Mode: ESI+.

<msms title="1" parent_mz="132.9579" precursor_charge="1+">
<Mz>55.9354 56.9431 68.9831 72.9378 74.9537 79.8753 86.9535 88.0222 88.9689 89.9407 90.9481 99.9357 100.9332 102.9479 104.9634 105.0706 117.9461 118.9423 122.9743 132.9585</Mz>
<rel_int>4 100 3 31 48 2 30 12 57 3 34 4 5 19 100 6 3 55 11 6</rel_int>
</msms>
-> Likely inorganic or metal-containing ion. Confidence 0.80. tR 18.3 min. Energy setting: 30.

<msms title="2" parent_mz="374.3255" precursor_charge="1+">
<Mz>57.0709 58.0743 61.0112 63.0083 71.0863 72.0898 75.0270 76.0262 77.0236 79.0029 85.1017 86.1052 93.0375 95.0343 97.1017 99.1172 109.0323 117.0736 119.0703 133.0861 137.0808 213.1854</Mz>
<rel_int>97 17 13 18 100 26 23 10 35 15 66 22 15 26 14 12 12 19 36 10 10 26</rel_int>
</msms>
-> Low-mass fragments fit 133.0861 C6H13O3+, 119.0703 C5H11O3+, 99.1172 C7H15+, 97.1017 C7H13+, 85.1017 C6H13+, 77.0236 C2H5O3+, 71.0863 C5H11+. tR 18.5 min. Energy setting: 30.

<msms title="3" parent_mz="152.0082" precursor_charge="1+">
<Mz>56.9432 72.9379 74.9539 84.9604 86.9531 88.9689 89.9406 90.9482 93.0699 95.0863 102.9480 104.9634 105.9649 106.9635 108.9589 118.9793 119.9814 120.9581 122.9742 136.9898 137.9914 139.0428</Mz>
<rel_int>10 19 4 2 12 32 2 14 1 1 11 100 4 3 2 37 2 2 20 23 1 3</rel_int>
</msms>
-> Likely inorganic or metal-containing ion. Confidence 0.80. tR 18.5 min. Energy setting: 30.

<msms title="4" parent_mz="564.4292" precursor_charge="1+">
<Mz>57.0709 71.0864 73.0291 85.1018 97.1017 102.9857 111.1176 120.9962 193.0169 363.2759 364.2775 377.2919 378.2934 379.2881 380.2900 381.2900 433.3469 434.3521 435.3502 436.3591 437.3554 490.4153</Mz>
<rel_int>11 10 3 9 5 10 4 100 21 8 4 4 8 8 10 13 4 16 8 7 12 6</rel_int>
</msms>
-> Ion C30H62NO6S+, likely [M+NH4]+ of C30H58O6S; structure open. Confidence 0.88. tR 18.4 min. Energy setting: 30.
Peak assignments: 57.0709 = C4H9+; 71.0864 = C5H11+; 85.1018 = C6H13+; 97.1017 = C7H13+; 102.9857 = C3H3O2S+; 111.1176 = C8H15+; 120.9962 = C3H5O3S+; 193.0169 = C6H9O5S+; 363.2759 = C19H39O6+; 377.2919 = C20H41O6+ loss of C10H21NS; 379.2881 = C20H43O4S+ loss of C10H19NO2; 435.3502 = C24H51O4S+ loss of C6H11NO2
Chance of each structure for C30H58O6S [M+NH4]+: Propanoic acid, 3,3'-sulfonylbis-, didodecyl ester, CCCCCCCCCCCCOC(=O)CCS(=O)(=O)CCC(=O)OCCCCCCCCCCCC (8%); CCCCCCCCCCC(C)OC(=O)CCS(=O)(=O)CCC(=O)OC(C)CCCCCCCCCC (in silico) (3%); none of these (89%)

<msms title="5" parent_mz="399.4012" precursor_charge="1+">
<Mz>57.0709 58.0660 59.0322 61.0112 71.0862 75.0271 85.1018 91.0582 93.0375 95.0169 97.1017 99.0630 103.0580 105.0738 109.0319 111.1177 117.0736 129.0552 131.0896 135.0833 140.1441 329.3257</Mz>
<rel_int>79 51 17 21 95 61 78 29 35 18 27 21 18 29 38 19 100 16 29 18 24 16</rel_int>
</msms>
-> Low-mass fragments fit 140.1441 C9H18N+, 129.0552 C6H9O3+, 111.1177 C8H15+, 97.1017 C7H13+, 85.1018 C6H13+, 71.0862 C5H11+. tR 18.6 min. Energy setting: 30.

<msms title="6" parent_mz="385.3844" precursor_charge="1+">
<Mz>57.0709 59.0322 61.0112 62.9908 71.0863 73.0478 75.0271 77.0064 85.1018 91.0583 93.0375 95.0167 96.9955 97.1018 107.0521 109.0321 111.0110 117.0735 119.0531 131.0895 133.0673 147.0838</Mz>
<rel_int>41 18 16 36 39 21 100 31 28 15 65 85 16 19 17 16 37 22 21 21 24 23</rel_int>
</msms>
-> Low-mass fragments fit 97.1018 C7H13+, 85.1018 C6H13+, 71.0863 C5H11+. tR 18.6 min. Energy setting: 30.

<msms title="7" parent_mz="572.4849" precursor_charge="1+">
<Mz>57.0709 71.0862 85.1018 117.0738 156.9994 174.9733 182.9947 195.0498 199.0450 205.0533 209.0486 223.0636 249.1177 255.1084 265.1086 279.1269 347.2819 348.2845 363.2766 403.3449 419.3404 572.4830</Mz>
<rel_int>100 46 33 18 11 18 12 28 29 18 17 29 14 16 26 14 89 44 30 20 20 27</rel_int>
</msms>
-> Low-mass fragments fit 85.1018 C6H13+, 71.0862 C5H11+. tR 18.6 min. Energy setting: 30.

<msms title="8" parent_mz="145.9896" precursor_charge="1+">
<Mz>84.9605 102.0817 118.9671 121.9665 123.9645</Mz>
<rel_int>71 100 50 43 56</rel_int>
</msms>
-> Likely inorganic or metal-containing ion. Confidence 0.80. tR 18.6 min. Energy setting: 30.

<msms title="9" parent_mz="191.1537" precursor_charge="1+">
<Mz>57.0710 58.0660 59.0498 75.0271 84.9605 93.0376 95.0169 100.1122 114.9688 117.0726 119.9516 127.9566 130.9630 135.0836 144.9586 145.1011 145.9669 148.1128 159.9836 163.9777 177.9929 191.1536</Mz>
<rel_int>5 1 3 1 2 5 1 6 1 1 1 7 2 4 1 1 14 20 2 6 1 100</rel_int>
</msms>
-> Low-mass fragments fit 148.1128 C10H14N+, 100.1122 C6H14N+. tR 18.3 min. Energy setting: 30.

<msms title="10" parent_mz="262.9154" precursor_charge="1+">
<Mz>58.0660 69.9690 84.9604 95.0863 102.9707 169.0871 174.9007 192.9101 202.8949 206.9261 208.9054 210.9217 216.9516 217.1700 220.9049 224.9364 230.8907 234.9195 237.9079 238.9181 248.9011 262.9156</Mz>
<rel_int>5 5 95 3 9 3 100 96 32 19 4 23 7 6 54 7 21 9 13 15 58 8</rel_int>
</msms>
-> Likely inorganic or metal-containing ion. Confidence 0.80. tR 18.6 min. Energy setting: 30.

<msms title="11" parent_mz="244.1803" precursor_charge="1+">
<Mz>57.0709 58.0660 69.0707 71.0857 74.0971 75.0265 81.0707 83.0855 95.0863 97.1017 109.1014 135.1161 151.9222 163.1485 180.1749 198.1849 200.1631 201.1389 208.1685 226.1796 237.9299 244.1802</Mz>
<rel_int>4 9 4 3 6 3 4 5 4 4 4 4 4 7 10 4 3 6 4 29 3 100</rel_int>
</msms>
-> Low-mass fragments fit 163.1485 C12H19+, 109.1014 C8H13+, 97.1017 C7H13+, 95.0863 C7H11+, 83.0855 C6H11+, 81.0707 C6H9+, 74.0971 C4H12N+, 71.0857 C5H11+, 69.0707 C5H9+. tR 18.7 min. Energy setting: 30.

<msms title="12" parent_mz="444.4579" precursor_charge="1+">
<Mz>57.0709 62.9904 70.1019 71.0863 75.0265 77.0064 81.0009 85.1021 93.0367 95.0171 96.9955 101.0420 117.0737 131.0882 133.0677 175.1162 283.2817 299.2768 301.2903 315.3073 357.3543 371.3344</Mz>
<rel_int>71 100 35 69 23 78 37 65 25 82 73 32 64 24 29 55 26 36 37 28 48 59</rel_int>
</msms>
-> Low-mass fragments fit 85.1021 C6H13+, 71.0863 C5H11+. tR 18.7 min. Energy setting: 30.

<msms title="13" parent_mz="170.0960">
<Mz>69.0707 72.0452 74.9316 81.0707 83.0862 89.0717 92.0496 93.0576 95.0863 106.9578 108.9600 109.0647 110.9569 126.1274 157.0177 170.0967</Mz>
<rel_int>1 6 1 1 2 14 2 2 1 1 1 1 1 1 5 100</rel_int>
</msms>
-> The ion is C12H12N+. tR 18.7 min. Energy setting: 30.

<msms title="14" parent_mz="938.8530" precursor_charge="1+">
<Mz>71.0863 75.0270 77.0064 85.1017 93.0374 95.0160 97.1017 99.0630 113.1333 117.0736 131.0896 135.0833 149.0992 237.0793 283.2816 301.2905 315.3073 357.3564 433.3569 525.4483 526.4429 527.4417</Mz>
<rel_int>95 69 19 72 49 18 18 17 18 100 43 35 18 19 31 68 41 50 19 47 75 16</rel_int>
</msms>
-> Low-mass fragments fit 113.1333 C8H17+, 97.1017 C7H13+, 85.1017 C6H13+, 71.0863 C5H11+. tR 18.6 min. Energy setting: 30.

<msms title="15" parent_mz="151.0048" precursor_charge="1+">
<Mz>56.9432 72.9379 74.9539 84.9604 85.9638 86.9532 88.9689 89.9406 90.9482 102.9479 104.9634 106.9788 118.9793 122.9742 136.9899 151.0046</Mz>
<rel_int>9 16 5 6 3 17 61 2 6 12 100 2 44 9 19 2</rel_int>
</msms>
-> Likely inorganic or metal-containing ion. Confidence 0.80. tR 18.3 min. Energy setting: 30.

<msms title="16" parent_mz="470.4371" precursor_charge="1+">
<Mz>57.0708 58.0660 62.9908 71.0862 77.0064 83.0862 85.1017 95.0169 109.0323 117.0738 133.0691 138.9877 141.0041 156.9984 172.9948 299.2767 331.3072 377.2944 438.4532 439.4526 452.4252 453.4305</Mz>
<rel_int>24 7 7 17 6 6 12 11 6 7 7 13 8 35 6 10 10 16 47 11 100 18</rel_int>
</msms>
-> Low-mass fragments fit 85.1017 C6H13+, 83.0862 C6H11+, 71.0862 C5H11+. tR 18.4 min. Energy setting: 30.

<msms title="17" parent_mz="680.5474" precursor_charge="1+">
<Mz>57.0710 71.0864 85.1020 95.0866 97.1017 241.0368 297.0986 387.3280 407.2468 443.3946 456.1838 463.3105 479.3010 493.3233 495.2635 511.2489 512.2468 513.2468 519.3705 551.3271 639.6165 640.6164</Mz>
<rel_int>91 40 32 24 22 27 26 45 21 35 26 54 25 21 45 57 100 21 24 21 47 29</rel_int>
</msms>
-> Low-mass fragments fit 97.1017 C7H13+, 85.1020 C6H13+, 71.0864 C5H11+. tR 18.3 min. Energy setting: 30.

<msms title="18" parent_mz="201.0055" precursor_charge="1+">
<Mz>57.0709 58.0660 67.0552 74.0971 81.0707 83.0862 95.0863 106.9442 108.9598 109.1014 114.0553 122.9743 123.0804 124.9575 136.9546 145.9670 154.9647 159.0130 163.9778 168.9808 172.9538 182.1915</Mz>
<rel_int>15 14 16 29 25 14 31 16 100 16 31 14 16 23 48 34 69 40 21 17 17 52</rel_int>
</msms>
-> Likely metal adduct ion. Confidence 0.55. tR 18.7 min. Energy setting: 30.

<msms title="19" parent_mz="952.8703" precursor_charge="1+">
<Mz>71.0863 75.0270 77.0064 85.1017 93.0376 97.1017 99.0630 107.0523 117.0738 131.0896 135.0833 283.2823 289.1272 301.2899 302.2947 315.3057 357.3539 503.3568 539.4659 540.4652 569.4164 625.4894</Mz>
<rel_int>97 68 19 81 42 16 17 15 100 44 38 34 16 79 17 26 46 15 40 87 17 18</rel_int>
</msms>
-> Low-mass fragments fit 97.1017 C7H13+, 85.1017 C6H13+, 71.0863 C5H11+. tR 18.5 min. Energy setting: 30.

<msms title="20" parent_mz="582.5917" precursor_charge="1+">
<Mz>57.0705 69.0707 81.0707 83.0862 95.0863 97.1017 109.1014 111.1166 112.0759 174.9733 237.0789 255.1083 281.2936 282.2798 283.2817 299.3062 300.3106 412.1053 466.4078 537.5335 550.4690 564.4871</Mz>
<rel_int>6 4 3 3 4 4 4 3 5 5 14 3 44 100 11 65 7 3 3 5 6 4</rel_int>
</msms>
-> [M+NH4]+ of C36H72N2O2; a weak lead is N-[2-(hexadecanoylamino)ethyl]octadecanamide, CCCCCCCCCCCCCCCCCC(=O)NCCNC(=O)CCCCCCCCCCCCCCC or something close to it. Confidence 0.61. tR 18.5 min. Energy setting: 30.
Peak assignments: 57.0705 = C4H9+; 95.0863 = C7H11+; 112.0759 = C6H10NO+; 282.2798 = C18H36NO+; 299.3062 = C18H39N2O+
Chance of each structure for C36H72N2O2 [M+NH4]+: N-[2-(hexadecanoylamino)ethyl]octadecanamide, CCCCCCCCCCCCCCCCCC(=O)NCCNC(=O)CCCCCCCCCCCCCCC (61%); none of these (39%)

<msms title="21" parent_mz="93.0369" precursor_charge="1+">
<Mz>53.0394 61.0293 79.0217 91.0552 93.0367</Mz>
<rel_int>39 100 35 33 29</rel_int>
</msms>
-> The ion is C3H9OS+. This scan alone may not settle the call. Some main peaks are unassigned, so the spectrum may be mixed. tR 18.5 min. Energy setting: 30.

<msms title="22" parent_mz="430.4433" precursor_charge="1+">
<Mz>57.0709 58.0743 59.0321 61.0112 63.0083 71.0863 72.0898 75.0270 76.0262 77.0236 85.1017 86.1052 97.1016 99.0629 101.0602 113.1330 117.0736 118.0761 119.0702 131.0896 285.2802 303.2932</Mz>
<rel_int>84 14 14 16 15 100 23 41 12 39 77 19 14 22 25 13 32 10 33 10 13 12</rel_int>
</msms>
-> Low-mass fragments fit 119.0702 C5H11O3+, 113.1330 C8H17+, 101.0602 C5H9O2+, 97.1016 C7H13+, 85.1017 C6H13+, 77.0236 C2H5O3+, 71.0863 C5H11+. tR 18.3 min. Energy setting: 30.

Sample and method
Organism: Homo sapiens
Instrument: Agilent 6545 QTOF
Sample metadata: strain: MDA-MB-231; extract: 80% methanol; material: breast cancer cells; genotype: KDM2B knockdown (shKDM2B); chromatography: Reversed phase; Agilent InfityLab Poroshell 120 SB-C18 (100 x 2.1mm, 2.7um)
Data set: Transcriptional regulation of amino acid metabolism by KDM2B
